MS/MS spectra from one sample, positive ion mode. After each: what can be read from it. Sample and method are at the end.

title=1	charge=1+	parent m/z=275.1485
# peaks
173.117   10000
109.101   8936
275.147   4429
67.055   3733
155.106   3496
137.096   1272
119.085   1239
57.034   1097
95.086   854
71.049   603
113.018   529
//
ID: Tentative composition C13H23O6+. Estimated probability 0.88. RT = 174 s.
Peaks:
  57.034 = C3H5O+
  67.055 = C5H7+
  71.049 = C4H7O+
  95.086 = C7H11+
  109.101 = C8H13+
  119.085 = C9H11+
  137.096 = C9H13O+
  155.106 = C9H15O2+
  173.117 = C9H17O3+
  275.147 = C13H23O6+ (precursor)

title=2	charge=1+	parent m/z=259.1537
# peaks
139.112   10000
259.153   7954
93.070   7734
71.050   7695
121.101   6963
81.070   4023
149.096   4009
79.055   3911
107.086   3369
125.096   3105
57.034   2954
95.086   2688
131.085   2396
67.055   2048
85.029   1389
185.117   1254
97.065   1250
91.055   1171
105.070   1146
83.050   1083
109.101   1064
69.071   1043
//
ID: Tentative composition C13H23O5+. Estimated probability 0.84. RT = 175 s.
Peaks:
  57.034 = C3H5O+
  67.055 = C5H7+
  69.071 = C5H9+
  71.050 = C4H7O+
  79.055 = C6H7+
  81.070 = C6H9+
  83.050 = C5H7O+
  85.029 = C4H5O2+
  91.055 = C7H7+
  93.070 = C7H9+
  95.086 = C7H11+
  97.065 = C6H9O+
  105.070 = C8H9+
  107.086 = C8H11+
  109.101 = C8H13+
  121.101 = C9H13+
  125.096 = C8H13O+
  131.085 = C10H11+
  139.112 = C9H15O+
  149.096 = C10H13O+
  185.117 = C10H17O3+ (C3H6O2 lost)
  259.153 = C13H23O5+ (precursor)

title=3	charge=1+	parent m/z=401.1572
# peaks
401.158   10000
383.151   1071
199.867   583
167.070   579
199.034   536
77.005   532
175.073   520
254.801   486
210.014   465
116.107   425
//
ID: Tentative composition C20H26NaO7+. This scan alone may not settle the call. RT = 177 s

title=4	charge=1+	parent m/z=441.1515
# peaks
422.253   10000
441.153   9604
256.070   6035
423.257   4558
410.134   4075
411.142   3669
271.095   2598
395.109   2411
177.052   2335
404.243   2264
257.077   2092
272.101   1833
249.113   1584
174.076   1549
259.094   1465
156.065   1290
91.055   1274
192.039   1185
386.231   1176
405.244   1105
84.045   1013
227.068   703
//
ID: C22H26NaO8+; most likely C22H26O8 as [M+Na]+. No structure assigned. RT = 184 s

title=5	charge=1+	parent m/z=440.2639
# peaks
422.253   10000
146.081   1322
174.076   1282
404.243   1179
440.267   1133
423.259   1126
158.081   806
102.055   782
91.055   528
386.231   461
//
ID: Fragments with one fitting formula: 146.081 C6H12NO3+, 102.055 C4H8NO2+, 91.055 C7H7+. RT = 186 s

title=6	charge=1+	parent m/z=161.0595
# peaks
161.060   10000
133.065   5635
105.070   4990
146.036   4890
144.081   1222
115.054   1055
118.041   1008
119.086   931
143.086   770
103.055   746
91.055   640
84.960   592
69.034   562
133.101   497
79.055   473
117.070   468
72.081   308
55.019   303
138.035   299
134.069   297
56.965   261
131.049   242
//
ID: [M+H-H2O]+ of C10H10O3; best candidate, uncertain: 2-Methoxycinnamic acid, COc1ccccc1C=CC(=O)O. Likely class: Cinnamic acids and derivatives. Estimated probability 0.64. RT = 188 s.
Peaks:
  55.019 = C3H3O+
  69.034 = C4H5O+ (C6H4O lost)
  79.055 = C6H7+ (C4H2O2 lost)
  91.055 = C7H7+ (C3H2O2 lost)
  103.055 = C8H7+ (C2H2O2 lost)
  105.070 = C8H9+ (C2O2 lost)
  115.054 = C9H7+ (CH2O2 lost)
  117.070 = C9H9+ (CO2 lost)
  118.041 = C8H6O+•
  131.049 = C9H7O+ (CH2O lost)
  133.065 = C9H9O+ (CO lost)
  146.036 = C9H6O2+•
  161.060 = C10H9O2+ (precursor)
Structure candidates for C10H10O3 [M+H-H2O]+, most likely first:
  2-Methoxycinnamic acid, COc1ccccc1C=CC(=O)O 64%
  Coniferyl aldehyde, COc1cc(C=CC=O)ccc1O 8%
  2-ethenyl-6-methoxybenzoic acid, C=Cc1cccc(OC)c1C(=O)O 3%
  3-(methoxymethylidene)-1-benzofuran-2-ol, COC=C1c2ccccc2OC1O 3%
  not listed 22%

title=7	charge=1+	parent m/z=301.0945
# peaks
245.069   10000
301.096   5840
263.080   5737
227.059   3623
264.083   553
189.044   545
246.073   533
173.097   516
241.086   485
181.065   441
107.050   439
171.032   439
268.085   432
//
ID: Likely metal adduct ion. Estimated probability 0.64. RT = 188 s

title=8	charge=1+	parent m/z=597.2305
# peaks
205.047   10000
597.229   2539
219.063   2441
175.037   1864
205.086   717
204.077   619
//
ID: C30H38NaO11+; most likely C30H38O11 as [M+Na]+. No structure assigned. This scan alone may not settle the call. Estimated probability 0.87. RT = 192 s.
Peaks:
  175.037 = C8H8NaO3+
  205.047 = C9H10NaO4+
  205.086 = C12H13O3+
  219.063 = C10H12NaO4+
  597.229 = C30H38NaO11+ (precursor)

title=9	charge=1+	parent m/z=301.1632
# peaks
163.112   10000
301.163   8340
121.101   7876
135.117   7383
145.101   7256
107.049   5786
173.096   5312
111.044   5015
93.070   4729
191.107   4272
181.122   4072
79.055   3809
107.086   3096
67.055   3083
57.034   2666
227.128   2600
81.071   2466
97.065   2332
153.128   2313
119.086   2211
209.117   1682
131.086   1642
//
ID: Neutral losses: C6H12O6 to 121.101. Fragments with one fitting formula: 173.096 C12H13O+, 153.128 C10H17O+, 145.101 C11H13+, 135.117 C10H15+, 131.086 C10H11+, 121.101 C9H13+, 119.086 C9H11+, 111.044 C6H7O2+, 107.086 C8H11+, 107.049 C7H7O+, 97.065 C6H9O+, 93.070 C7H9+, 79.055 C6H7+. RT = 192 s

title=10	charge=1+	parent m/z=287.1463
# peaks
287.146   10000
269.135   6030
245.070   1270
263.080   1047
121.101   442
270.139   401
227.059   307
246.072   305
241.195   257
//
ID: Tentative composition C12H24NaO6+. RT = 196 s

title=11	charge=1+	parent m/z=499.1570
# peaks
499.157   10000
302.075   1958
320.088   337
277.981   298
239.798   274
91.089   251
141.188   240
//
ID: Tentative composition C24H28NaO10+. Another ion of the same compound would help confirm this. RT = 201 s

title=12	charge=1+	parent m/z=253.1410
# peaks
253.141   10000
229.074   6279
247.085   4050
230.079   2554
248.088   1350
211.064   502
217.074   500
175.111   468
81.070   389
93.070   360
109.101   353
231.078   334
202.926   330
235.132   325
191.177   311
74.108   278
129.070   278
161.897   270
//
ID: Fragments with one fitting formula: 109.101 C8H13+, 81.070 C6H9+. RT = 206 s

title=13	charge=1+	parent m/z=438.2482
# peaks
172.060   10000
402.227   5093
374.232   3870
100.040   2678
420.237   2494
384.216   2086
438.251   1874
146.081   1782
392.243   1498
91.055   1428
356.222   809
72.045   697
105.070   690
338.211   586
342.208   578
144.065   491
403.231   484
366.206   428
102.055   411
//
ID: C23H36NO7+; most likely C23H35NO7 as [M+H]+. No structure assigned. Estimated probability 0.82. RT = 216 s.
Peaks:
  72.045 = C3H6NO+
  91.055 = C7H7+
  100.040 = C4H6NO2+
  102.055 = C4H8NO2+
  105.070 = C8H9+
  144.065 = C6H10NO3+
  146.081 = C6H12NO3+
  172.060 = C7H10NO4+
  356.222 = C22H30NO3+ (CH6O4 lost)
  438.251 = C23H36NO7+ (precursor)

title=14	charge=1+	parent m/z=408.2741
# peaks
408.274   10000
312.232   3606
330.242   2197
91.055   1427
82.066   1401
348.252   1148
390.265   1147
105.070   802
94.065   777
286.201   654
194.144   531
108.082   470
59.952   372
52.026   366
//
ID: Composition C23H38NO5+; not identified further. RT = 217 s

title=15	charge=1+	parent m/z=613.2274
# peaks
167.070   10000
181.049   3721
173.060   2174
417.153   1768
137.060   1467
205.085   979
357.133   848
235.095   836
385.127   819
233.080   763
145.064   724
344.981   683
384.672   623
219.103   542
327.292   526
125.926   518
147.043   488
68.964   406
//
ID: Tentative composition C32H37O12+. Estimated probability 0.82. RT = 219 s.
Peaks:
  137.060 = C8H9O2+
  167.070 = C9H11O3+
  173.060 = C11H9O2+
  181.049 = C9H9O4+
  219.103 = C13H15O3+

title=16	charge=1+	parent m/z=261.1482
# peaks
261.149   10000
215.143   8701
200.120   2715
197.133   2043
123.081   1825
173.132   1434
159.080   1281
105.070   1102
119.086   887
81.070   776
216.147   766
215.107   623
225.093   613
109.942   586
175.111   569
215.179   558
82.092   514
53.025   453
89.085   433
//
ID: C16H21O3+; most likely C16H20O3 as [M+H]+. No structure assigned. Estimated probability 0.77. RT = 221 s.
Peaks:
  81.070 = C6H9+
  105.070 = C8H9+
  119.086 = C9H11+
  123.081 = C8H11O+
  159.080 = C11H11O+
  173.132 = C13H17+ (C3H4O3 lost)
  197.133 = C15H17+ (CH2O2 + H2O lost)
  200.120 = C14H16O+•
  215.107 = C14H15O2+ (C2H6O lost)
  215.143 = C15H19O+ (CH2O2 lost)
  261.149 = C16H21O3+ (precursor)

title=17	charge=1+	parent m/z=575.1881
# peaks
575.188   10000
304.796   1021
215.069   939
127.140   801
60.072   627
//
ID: Tentative composition C30H32NaO10+. This scan alone may not settle the call. RT = 223 s

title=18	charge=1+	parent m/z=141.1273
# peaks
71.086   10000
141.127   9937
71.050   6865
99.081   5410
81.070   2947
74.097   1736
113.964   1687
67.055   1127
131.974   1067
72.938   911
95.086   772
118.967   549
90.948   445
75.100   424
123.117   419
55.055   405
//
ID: C9H17O+; most likely C9H16O as [M+H]+. No structure assigned. Estimated probability 0.74. RT = 230 s.
Peaks:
  55.055 = C4H7+ (C5H10O lost)
  67.055 = C5H7+ (C4H10O lost)
  71.050 = C4H7O+ (C5H10 lost)
  71.086 = C5H11+ (C4H6O lost)
  81.070 = C6H9+ (C3H8O lost)
  95.086 = C7H11+ (C2H6O lost)
  99.081 = C6H11O+ (C3H6 lost)
  123.117 = C9H15+ (H2O lost)
  141.127 = C9H17O+ (precursor)
Structure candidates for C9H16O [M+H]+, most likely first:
  1-Nonen-4-one, C=CCC(=O)CCCCC 12%
  not listed 88%

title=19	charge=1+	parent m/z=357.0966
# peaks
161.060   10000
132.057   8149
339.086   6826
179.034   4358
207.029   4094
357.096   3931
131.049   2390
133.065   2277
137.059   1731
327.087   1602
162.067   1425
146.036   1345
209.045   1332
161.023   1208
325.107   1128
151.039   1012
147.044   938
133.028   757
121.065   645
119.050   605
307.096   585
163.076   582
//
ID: C19H17O7+; most likely C19H16O7 as [M+H]+. No structure assigned. This scan alone may not settle the call. Estimated probability 0.92. RT = 232 s.
Peaks:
  119.050 = C8H7O+
  121.065 = C8H9O+
  131.049 = C9H7O+
  132.057 = C9H8O+•
  133.028 = C8H5O2+
  133.065 = C9H9O+
  137.059 = C8H9O2+
  146.036 = C9H6O2+•
  147.044 = C9H7O2+
  151.039 = C8H7O3+
  161.023 = C9H5O3+
  161.060 = C10H9O2+
  162.067 = C10H10O2+•
  163.076 = C10H11O2+
  179.034 = C9H7O4+
  207.029 = C10H7O5+
  209.045 = C10H9O5+
  327.087 = C18H15O6+ (CH2O lost)
  339.086 = C19H15O6+ (H2O lost)
  357.096 = C19H17O7+ (precursor)

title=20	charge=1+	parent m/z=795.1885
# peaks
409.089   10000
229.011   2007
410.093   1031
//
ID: Composition C40H36NaO16+; not identified further. RT = 234 s

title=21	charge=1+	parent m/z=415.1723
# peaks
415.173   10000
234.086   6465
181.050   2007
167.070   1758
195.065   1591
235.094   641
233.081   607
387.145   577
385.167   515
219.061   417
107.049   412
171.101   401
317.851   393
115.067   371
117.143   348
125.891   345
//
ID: C21H28NaO7+; most likely C21H28O7 as [M+Na]+. No structure assigned. Estimated probability 0.87. RT = 234 s.
Peaks:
  107.049 = C7H7O+
  167.070 = C9H11O3+
  171.101 = C9H15O3+
  181.050 = C9H9O4+
  195.065 = C10H11O4+
  233.081 = C13H13O4+
  234.086 = C11H15NaO4+•
  235.094 = C11H16NaO4+
  415.173 = C21H28NaO7+ (precursor)
Structure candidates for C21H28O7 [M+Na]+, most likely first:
  COc1cc(C(O)C(C)Oc2c(OC)cc(CCCO)cc2OC)ccc1O (in silico) 18%
  not listed 82%

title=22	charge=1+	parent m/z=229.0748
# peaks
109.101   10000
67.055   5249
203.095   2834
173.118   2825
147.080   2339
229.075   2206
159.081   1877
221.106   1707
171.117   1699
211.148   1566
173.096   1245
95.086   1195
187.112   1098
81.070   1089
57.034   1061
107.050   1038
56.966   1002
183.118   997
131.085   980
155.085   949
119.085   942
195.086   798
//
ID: Fragments with one fitting formula: 109.101 C8H13+, 107.050 C7H7O+, 95.086 C7H11+, 81.070 C6H9+. RT = 237 s

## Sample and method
Mass spectrometer: Q Exactive
Sample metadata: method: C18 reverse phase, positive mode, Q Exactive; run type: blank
Dataset: ONR Primary - Stool and Plasma
Repository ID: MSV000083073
